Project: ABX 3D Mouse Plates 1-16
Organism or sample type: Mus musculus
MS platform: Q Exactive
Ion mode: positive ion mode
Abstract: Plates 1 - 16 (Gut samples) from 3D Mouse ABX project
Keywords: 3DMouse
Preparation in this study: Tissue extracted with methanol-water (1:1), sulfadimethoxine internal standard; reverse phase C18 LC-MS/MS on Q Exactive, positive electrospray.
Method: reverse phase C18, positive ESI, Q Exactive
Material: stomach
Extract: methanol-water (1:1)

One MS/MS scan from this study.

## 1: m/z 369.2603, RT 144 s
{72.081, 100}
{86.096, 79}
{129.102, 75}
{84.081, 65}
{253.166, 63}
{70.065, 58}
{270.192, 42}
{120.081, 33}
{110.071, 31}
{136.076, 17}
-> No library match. Candidate ion formulas, none certain: C17H33N6O3+ (100% of fragment height). Small ions: 136.076 C8H10NO+, 129.102 C6H13N2O+, 120.081 C8H10N+, 110.071 C5H8N3+, 86.096 C5H12N+, 84.081 C5H10N+, 72.081 C4H10N+, 70.065 C4H8N+. Commonly read as 136.076 (tyrosine immonium), 120.081 (phenylalanine immonium), 110.071 (histidine immonium), though other structures fit.
